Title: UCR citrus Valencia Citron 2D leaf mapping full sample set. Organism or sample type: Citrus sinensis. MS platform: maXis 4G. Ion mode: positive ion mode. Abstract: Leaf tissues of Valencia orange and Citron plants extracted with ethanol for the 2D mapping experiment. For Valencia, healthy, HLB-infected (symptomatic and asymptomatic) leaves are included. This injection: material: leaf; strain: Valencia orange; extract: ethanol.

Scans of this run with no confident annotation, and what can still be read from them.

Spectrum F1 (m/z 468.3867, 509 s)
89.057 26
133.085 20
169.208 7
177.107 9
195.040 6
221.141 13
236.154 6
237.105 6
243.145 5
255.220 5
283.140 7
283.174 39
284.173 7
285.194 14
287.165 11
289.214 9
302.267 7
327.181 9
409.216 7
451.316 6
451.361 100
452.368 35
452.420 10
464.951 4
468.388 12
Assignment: Best ion formula, uncertain: C24H54NO7+. This spectrum alone may not be enough to confirm it. (p = 0.67).
Annotated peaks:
468.388 = C24H54NO7+ precursor
451.361 = C24H51O7+ loss of NH3
283.174 = C12H27O7+

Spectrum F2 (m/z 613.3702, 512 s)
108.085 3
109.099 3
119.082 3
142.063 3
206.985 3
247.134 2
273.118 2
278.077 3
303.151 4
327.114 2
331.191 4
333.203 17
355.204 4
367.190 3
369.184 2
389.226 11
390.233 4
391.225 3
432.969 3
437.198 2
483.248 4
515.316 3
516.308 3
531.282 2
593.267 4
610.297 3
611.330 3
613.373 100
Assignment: Best ion formula, uncertain: C34H54NaO8+. (p = 0.60).
Annotated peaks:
613.373 = C34H54NaO8+ precursor
391.225 = C24H32NaO3+
389.226 = C21H34NaO5+
369.184 = C17H30NaO7+
331.191 = C20H27O4+
247.134 = C15H19O3+

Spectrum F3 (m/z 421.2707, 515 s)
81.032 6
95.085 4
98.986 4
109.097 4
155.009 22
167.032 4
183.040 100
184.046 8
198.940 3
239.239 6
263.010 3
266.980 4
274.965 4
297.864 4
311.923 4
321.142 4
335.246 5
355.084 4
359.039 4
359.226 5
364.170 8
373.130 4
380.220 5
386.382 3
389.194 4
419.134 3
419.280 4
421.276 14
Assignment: Best ion formula, uncertain: C21H42O6P+. Another ion of the same compound would help confirm this. (p = 0.86).
Annotated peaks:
183.040 = C5H12O5P+
155.009 = C3H8O5P+
81.032 = C5H5O+

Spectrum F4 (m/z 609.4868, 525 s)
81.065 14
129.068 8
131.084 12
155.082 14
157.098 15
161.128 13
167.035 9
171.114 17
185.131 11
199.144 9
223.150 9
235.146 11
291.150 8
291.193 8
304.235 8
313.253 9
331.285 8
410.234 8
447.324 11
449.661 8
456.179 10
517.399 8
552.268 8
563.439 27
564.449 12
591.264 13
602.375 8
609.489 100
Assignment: Best ion formula, uncertain: C40H65O4+.

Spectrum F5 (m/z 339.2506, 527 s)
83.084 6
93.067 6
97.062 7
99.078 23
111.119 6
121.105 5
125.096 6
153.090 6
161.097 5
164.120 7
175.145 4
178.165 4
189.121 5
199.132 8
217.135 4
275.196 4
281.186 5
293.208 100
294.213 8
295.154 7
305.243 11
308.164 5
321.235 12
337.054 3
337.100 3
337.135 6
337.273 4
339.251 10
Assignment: Best ion formula, uncertain: C20H35O4+. This spectrum alone may not be enough to confirm it. (p = 0.65).
Annotated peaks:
339.251 = C20H35O4+ precursor
293.208 = C18H29O3+ loss of C2H6O
199.132 = C11H19O3+
161.097 = C11H13O+
153.090 = C9H13O2+
125.096 = C8H13O+

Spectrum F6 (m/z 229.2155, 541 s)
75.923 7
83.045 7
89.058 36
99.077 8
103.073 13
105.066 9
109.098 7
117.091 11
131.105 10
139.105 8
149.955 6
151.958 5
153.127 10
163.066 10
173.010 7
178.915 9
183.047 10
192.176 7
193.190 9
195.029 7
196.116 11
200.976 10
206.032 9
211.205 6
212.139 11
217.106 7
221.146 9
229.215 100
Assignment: Best ion formula, uncertain: C14H29O2+.

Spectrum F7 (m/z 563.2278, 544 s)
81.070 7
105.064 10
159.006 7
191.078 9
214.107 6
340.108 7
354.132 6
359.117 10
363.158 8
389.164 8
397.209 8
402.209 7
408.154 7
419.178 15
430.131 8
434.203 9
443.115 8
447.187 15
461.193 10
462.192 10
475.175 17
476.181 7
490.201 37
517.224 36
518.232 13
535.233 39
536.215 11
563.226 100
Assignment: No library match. Formula: undetermined. Mass differences fit HCN to 536.215, CO to 535.233, CH2O2 to 517.224.

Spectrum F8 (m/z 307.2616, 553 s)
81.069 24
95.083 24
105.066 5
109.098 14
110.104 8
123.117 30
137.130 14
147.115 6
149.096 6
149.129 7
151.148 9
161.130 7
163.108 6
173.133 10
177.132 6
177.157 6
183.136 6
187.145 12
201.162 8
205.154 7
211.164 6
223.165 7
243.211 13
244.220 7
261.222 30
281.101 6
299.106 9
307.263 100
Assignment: Tentatively the lipid FA 18:3 ethyl ester (C20H34O2, [M+H]+).
